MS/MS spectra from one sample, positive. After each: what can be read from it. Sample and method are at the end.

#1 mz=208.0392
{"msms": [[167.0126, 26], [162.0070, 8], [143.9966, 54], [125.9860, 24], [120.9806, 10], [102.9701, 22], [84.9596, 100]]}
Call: Probably not a sample metabolite as such: calcium adduct ion, CaC7H10N3O2+. A better scan would help confirm this. It comes off at 6.3 min.

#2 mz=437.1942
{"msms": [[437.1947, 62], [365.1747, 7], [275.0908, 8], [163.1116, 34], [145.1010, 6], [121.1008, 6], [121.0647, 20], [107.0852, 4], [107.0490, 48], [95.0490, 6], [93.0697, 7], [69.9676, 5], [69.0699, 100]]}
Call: Best ion formula, uncertain: C26H29O6+. It comes off at 6.4 min.
Peak formulas, by exact mass: 69.0699 C5H9+; 93.0697 C7H9+; 95.0490 C6H7O+; 107.0490 C7H7O+; 107.0852 C8H11+; 121.0647 C8H9O+; 121.1008 C9H13+; 145.1010 C11H13+; 163.1116 C11H15O+; 275.0908 C15H15O5+; 365.1747 C23H25O4+ loss of C3H4O2; 437.1947 C26H29O6+ precursor

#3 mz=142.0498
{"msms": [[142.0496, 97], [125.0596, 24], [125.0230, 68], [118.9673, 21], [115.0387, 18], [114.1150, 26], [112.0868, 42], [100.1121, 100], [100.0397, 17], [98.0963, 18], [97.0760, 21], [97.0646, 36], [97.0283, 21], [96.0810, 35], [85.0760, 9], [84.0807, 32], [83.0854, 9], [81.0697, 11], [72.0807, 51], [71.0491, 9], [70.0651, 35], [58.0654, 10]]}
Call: Composition C6H8NO3+; not identified further. A better scan would help confirm this. It comes off at 6.4 min.

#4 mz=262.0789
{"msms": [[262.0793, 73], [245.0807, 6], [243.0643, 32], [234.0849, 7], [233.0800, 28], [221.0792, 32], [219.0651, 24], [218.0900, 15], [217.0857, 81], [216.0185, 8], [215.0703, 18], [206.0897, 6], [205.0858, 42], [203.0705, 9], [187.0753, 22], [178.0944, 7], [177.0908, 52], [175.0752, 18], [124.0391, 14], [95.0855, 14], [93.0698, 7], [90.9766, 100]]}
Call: Best ion formula, uncertain: C14H13O5+. The selected precursor is its M+1 isotope peak. It comes off at 6.3 min.

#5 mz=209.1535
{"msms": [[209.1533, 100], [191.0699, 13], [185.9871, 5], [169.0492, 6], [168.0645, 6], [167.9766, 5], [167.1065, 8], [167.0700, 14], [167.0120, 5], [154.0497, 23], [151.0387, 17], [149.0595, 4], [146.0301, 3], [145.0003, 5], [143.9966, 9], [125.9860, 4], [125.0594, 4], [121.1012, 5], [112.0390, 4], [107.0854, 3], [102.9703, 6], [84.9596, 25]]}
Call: Composition C13H21O2+; not identified further. A better scan would help confirm this. It comes off at 6.4 min.

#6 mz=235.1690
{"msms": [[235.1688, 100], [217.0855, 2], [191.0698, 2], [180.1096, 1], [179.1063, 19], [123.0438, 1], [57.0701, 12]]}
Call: Likely 3,5-Ditert-butyl-4-hydroxybenzaldehyde, CC(C)(C)c1cc(C=O)cc(C(C)(C)C)c1O (C15H22O2, [M+H]+). It comes off at 6.5 min.
Peak formulas, by exact mass: 57.0701 C4H9+ from *C(C)(C)C; 123.0438 C7H7O2+; 179.1063 C11H15O2+ from *c1cc(C=O)cc(C(C)(C)C)c1O; 235.1688 C15H23O2+ precursor
Candidates for C15H22O2 [M+H]+, with the chance of each: 3,5-Ditert-butyl-4-hydroxybenzaldehyde, CC(C)(C)c1cc(C=O)cc(C(C)(C)C)c1O (0.88); 3,5-Di-tert-butylsalicylaldehyde, CC(C)(C)c1cc(C=O)c(O)c(C(C)(C)C)c1 (0.06); not listed (0.06)

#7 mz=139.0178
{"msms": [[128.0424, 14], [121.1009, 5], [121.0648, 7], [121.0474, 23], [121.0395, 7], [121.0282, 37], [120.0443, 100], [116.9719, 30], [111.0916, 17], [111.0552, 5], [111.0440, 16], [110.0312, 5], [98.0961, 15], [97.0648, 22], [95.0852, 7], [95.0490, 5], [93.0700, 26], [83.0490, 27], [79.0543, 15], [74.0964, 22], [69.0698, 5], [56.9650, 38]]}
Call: Probably not a sample metabolite as such: calcium adduct ion, CaC4H7N2O+. A better scan would help confirm this. It comes off at 6.4 min.

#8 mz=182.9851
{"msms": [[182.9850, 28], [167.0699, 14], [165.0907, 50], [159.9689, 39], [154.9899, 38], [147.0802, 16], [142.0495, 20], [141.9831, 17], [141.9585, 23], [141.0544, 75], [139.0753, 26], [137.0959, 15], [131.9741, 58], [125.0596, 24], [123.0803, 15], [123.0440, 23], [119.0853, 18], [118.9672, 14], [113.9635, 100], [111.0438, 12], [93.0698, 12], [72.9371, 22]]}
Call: Probably not a sample metabolite as such: iron adduct ion, FeC5H7N2O2+. It comes off at 6.4 min.

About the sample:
MS platform: Q Exactive
Run type: pooled QC
Method: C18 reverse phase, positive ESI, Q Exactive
Data set: Chemical and Genetic Fungal Diversity
Repository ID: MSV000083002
